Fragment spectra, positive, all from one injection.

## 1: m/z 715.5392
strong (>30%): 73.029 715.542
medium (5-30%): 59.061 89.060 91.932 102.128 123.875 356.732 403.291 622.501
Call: By mass alone: 102.128 C6H16N+, 89.060 C4H9O2+, 73.029 C3H5O2+, 59.061 C2H7N2+. Formula: undetermined. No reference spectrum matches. Eluted at 805 s.

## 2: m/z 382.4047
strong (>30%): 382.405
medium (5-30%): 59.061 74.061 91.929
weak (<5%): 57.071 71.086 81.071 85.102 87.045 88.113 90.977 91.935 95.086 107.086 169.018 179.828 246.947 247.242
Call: Tentative composition C25H52NO+. Confidence 0.81. Eluted at 766 s.
Structure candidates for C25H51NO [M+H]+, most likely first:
N-docosylpropanamide, CCCCCCCCCCCCCCCCCCCCCCNC(=O)CC 36%
other 64%

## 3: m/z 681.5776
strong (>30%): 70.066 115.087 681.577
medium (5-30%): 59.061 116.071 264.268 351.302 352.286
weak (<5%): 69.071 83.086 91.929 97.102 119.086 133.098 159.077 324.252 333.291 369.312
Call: [M+H]+ of C40H76N2O6; a weak lead is CCCCCCCCCCCCCC(CC(=O)NC(CCCN)C(=O)O)OC(=O)CC(O)CCCCCCCC1CC1CCCCCC or something close to it. Class: Carboxylic acids and derivatives. Confidence 0.52. Eluted at 746 s.
Structure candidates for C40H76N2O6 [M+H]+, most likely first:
CCCCCCCCCCCCCC(CC(=O)NC(CCCN)C(=O)O)OC(=O)C(O)CCCCCCCCC1CC1CCCCCC 30%
CCCCCCCCCCCCCC(CC(=O)NC(CCCN)C(=O)O)OC(=O)CC(O)CCCCCCCC1CC1CCCCCC 30%
other 40%

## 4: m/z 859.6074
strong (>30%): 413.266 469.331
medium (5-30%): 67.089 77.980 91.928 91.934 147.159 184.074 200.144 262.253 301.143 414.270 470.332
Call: Likely formula C26H42O4 ([2M+Na]+, ion C52H84NaO8+). Another ion of the same compound would help confirm this. Confidence 0.85. Eluted at 627 s.

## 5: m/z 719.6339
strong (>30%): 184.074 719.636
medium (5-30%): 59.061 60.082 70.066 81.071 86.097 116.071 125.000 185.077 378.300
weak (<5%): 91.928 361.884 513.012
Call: By mass alone: 116.071 C5H10NO2+, 86.097 C5H12N+, 81.071 C6H9+, 70.066 C4H8N+, 60.082 C3H10N+, 59.061 C2H7N2+. Formula: undetermined. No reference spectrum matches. Eluted at 753 s.

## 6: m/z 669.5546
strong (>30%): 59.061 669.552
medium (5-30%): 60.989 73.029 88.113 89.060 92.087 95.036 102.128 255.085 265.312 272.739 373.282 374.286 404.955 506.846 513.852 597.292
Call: By mass alone: 102.128 C6H16N+, 89.060 C4H9O2+, 88.113 C5H14N+, 73.029 C3H5O2+, 59.061 C2H7N2+. Formula: undetermined. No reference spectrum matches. Eluted at 824 s.

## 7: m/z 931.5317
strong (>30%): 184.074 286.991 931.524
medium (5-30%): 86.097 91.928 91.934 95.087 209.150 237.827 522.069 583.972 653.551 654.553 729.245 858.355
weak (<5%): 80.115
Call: By mass alone: 95.087 C7H11+, 86.097 C5H12N+. Formula: undetermined. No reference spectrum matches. Eluted at 735 s.

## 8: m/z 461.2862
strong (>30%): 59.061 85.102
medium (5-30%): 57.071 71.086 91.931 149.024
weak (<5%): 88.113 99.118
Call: By mass alone: 85.102 C6H13+, 71.086 C5H11+, 59.061 C2H7N2+, 57.071 C4H9+. Candidate ion formulas, none certain: C22H41N2O8+ (score 0.18, explains 85%). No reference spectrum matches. Eluted at 732 s.

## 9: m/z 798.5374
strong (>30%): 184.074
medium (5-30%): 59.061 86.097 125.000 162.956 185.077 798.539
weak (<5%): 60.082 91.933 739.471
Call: By mass alone: 86.097 C5H12N+, 59.061 C2H7N2+. Formula: undetermined. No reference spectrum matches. Eluted at 782 s.

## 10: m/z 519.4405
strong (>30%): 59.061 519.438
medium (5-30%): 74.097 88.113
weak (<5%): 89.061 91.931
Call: Tentative composition C31H60NaO4+. Another ion of the same compound would help confirm this. Some main peaks are unassigned, so the spectrum may be mixed. Eluted at 808 s.

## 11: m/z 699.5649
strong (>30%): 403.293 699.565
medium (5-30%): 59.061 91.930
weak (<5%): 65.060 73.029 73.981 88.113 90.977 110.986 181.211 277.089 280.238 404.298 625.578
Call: [M+Na]+ of C41H76N2O5; a weak lead is CCCCCCCC=CC(CCCCCCC(=O)NC(CCCN)C(=O)O)OC(=O)CCCCCCCC=CCCCCCCCCC or something close to it. Class: Fatty Acyls. Confidence 0.51. Eluted at 831 s.
Structure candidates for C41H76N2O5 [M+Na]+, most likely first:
CCCCCCCC=CC(CCCCCCC(=O)NC(CCCN)C(=O)O)OC(=O)CCCCCCCC=CCCCCCCCCC 33%
other 67%

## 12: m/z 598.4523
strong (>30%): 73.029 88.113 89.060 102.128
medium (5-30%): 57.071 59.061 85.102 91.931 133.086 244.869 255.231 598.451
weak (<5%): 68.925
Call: By mass alone: 102.128 C6H16N+, 89.060 C4H9O2+, 88.113 C5H14N+, 85.102 C6H13+, 73.029 C3H5O2+, 59.061 C2H7N2+, 57.071 C4H9+. Formula: undetermined. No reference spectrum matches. Eluted at 728 s.

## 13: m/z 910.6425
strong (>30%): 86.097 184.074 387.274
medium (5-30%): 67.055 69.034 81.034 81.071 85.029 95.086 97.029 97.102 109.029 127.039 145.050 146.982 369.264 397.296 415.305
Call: By mass alone: 97.102 C7H13+, 95.086 C7H11+, 86.097 C5H12N+, 85.029 C4H5O2+, 81.071 C6H9+, 67.055 C5H7+. Formula: undetermined. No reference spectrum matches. Eluted at 750 s.

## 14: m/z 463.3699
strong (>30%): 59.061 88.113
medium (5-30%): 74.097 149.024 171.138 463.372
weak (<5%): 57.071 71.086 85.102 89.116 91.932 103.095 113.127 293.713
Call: By mass alone: 88.113 C5H14N+, 74.097 C4H12N+, 59.061 C2H7N2+. Formula: undetermined. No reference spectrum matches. Eluted at 713 s.

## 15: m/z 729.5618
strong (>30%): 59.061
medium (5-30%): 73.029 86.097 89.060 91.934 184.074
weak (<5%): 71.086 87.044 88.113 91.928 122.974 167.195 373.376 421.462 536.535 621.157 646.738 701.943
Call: By mass alone: 89.060 C4H9O2+, 86.097 C5H12N+, 73.029 C3H5O2+, 59.061 C2H7N2+. Formula: undetermined. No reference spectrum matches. Eluted at 736 s.

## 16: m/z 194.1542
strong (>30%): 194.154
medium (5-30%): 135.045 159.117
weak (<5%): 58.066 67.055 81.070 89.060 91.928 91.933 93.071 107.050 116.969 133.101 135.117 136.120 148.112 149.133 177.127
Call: Neutral losses: NH3 to 177.127, H2O + NH3 to 159.117. Likely formula C12H19NO ([M+H]+, ion C12H20NO+). Eluted at 806 s.

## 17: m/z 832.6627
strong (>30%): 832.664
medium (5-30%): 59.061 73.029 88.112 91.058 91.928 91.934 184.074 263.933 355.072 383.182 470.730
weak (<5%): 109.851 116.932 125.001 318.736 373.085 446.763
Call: By mass alone: 88.112 C5H14N+, 73.029 C3H5O2+, 59.061 C2H7N2+. Formula: undetermined. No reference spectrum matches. Eluted at 844 s.

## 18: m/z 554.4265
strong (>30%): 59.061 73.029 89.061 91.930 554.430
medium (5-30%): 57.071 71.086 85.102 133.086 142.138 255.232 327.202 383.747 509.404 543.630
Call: Tentative composition C28H60NO9+. The call may need more than this one scan. Confidence 0.55. Eluted at 735 s.
Structure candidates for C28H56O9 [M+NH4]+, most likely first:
CCCCCCCCCCCCOCCOCCOCCOCCOCCOCCOCCOC(C)=O 21%
other 79%

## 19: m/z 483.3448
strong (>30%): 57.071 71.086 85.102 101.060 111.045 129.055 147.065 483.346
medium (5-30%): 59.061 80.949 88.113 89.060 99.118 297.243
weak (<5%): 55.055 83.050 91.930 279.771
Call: [M+Na]+ of C29H48O4; a weak lead is 2-O-(8-methylnonyl) 1-O-undecyl benzene-1,2-dicarboxylate, CCCCCCCCCCCOC(=O)c1ccccc1C(=O)OCCCCCCCC(C)C or something close to it. Another ion of the same compound would help confirm this. Confidence 0.51. Eluted at 774 s.

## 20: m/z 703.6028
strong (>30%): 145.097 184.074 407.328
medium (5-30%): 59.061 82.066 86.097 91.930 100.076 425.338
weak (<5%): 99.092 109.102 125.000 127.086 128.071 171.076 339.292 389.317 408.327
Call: By mass alone: 86.097 C5H12N+, 82.066 C5H8N+, 59.061 C2H7N2+. Formula: undetermined. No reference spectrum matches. Eluted at 806 s.

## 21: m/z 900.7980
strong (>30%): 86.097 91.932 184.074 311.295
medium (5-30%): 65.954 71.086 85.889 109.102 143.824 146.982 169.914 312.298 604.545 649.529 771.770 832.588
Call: By mass alone: 109.102 C8H13+, 86.097 C5H12N+, 71.086 C5H11+. Formula: undetermined. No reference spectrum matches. Eluted at 769 s.

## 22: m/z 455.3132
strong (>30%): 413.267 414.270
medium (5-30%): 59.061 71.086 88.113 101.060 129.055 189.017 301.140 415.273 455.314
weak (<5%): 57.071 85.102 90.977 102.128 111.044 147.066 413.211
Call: Neutral losses: C3H6 to 413.267. Tentative composition C27H44NaO4+. Confidence 0.58. Eluted at 766 s.
Structure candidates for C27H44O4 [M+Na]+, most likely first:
1-O-hexadecyl 2-O-propan-2-yl benzene-1,2-dicarboxylate, CCCCCCCCCCCCCCCCOC(=O)c1ccccc1C(=O)OC(C)C 29%
other 71%

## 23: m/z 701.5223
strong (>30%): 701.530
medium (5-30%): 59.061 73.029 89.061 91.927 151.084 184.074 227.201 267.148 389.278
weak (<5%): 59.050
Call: By mass alone: 89.061 C4H9O2+, 73.029 C3H5O2+, 59.061 C2H7N2+, 59.050 C3H7O+. Formula: undetermined. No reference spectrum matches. Eluted at 798 s.

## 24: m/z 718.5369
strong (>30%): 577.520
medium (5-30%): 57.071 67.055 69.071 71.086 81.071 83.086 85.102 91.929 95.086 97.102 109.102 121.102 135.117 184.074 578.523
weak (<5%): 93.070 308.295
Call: Neutral losses: C2H8NO4P to 577.520. Composition C39H77NO8P+; not identified further. This scan alone may not settle the call. Confidence 0.93. Eluted at 784 s.

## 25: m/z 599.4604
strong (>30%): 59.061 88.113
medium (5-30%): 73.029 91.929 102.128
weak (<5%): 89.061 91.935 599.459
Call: By mass alone: 102.128 C6H16N+, 88.113 C5H14N+, 73.029 C3H5O2+, 59.061 C2H7N2+. Candidate ion formulas, none certain: C33H63N2O7+ (score 0.13, explains 74%). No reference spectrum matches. Eluted at 797 s.

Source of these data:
Organism: Homo sapiens
Mass spectrometer: Q-Exactive
Preparation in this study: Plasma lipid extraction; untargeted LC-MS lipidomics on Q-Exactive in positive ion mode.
Method: positive mode LC-MS, Q-Exactive
Material: plasma
Clinical group: early-stage lung cancer
Title: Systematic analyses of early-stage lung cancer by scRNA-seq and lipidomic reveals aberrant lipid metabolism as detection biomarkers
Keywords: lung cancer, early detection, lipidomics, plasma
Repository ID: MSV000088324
